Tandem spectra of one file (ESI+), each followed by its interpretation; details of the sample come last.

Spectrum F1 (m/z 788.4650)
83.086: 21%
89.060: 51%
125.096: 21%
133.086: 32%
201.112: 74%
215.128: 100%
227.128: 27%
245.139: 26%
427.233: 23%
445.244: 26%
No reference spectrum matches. No confident formula. Small ions: 125.096 C8H13O+, 89.060 C4H9O2+, 83.086 C6H11+. Possible markers: 89.060 (polyethylene glycol unit). Observed at 8.0 min.

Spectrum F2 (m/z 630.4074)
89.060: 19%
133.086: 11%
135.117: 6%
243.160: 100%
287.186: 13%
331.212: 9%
C29H60NO13+; most likely C29H56O13 as [M+NH4]+. No structure assigned. Confidence 0.88. Observed at 7.9 min.
Peak formulas, by exact mass: 89.060 C4H9O2+ | 135.117 C10H15+ | 243.160 C13H23O4+ | 287.186 C15H27O5+ | 331.212 C17H31O6+
Structure candidates for C29H56O13 [M+NH4]+, most likely first: O=C(O)CCCCCCCCCC(=O)OCCOCCOCCOCCOCCOCCOCCOCCOCCO (in silico): 0.09 | O=C(CCCCCCCCCC(=O)OCCOCCOCCOCCOCCO)OCCOCCOCCOCCO (in silico): 0.03 | something else: 0.88

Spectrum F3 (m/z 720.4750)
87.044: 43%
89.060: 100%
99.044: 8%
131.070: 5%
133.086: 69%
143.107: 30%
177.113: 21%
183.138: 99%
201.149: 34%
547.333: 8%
C33H70NO15+; most likely C33H66O15 as [M+NH4]+. No structure assigned. Confidence 0.90. Observed at 8.0 min.
Peak formulas, by exact mass: 87.044 C4H7O2+ | 89.060 C4H9O2+ | 99.044 C5H7O2+ | 131.070 C6H11O3+ | 143.107 C8H15O2+ | 183.138 C11H19O2+ | 201.149 C11H21O3+ | 547.333 C24H51O13+

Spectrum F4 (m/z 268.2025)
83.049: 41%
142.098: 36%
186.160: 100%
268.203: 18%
Ion formula probably C14H26N3O2+. Confidence 0.88. Observed at 8.0 min.
Peak formulas, by exact mass: 83.049 C5H7O+ | 142.098 C6H12N3O+ | 186.160 C9H20N3O+ (C5H6O lost) | 268.203 C14H26N3O2+ (precursor)

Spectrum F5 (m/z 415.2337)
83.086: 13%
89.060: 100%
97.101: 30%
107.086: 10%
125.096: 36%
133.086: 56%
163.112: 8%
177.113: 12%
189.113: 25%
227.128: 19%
The ion is C21H35O8+. A better scan would help confirm this. Confidence 0.91. Observed at 8.1 min.
Peak formulas, by exact mass: 83.086 C6H11+ | 89.060 C4H9O2+ | 97.101 C7H13+ | 107.086 C8H11+ | 125.096 C8H13O+ | 163.112 C11H15O+ | 189.113 C9H17O4+ | 227.128 C12H19O4+

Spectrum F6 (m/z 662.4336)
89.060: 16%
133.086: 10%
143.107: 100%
Likely CCCCCC(=O)OCCOCCOCCOCCOCCOCCOCCOCCOCCOCCOCCOCCO (C30H60O14, [M+NH4]+). Confidence 0.74. Observed at 7.9 min.
Peak formulas, by exact mass: 89.060 C4H9O2+ from *CCOCCO | 143.107 C8H15O2+ from *CCOC(=O)CCCCC
Structure candidates for C30H60O14 [M+NH4]+, most likely first: CCCCCC(=O)OCCOCCOCCOCCOCCOCCOCCOCCOCCOCCOCCOCCO: 0.74 | something else: 0.26

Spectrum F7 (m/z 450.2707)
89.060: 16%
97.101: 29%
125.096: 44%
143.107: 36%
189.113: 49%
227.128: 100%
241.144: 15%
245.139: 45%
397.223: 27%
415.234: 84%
Ion formula probably C21H40NO9+. Observed at 8.1 min.
Peak formulas, by exact mass: 89.060 C4H9O2+ | 97.101 C7H13+ | 125.096 C8H13O+ | 143.107 C8H15O2+ | 189.113 C9H17O4+ | 227.128 C12H19O4+ | 241.144 C13H21O4+ | 245.139 C12H21O5+ | 397.223 C21H33O7+ (2 H2O + NH3 lost) | 415.234 C21H35O8+ (H2O + NH3 lost)

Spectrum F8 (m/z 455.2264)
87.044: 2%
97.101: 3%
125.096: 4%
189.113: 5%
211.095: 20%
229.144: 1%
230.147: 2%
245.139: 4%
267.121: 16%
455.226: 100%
Ion formula probably C21H36NaO9+. Observed at 7.9 min.
Peak formulas, by exact mass: 87.044 C4H7O2+ | 97.101 C7H13+ | 125.096 C8H13O+ | 189.113 C9H17O4+ | 211.095 C9H16NaO4+ | 229.144 C12H21O4+ | 245.139 C12H21O5+ | 267.121 C12H20NaO5+ | 455.226 C21H36NaO9+ (precursor)

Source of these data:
Source given for the study: environmental samples
Acquired on: Q Exactive
Material: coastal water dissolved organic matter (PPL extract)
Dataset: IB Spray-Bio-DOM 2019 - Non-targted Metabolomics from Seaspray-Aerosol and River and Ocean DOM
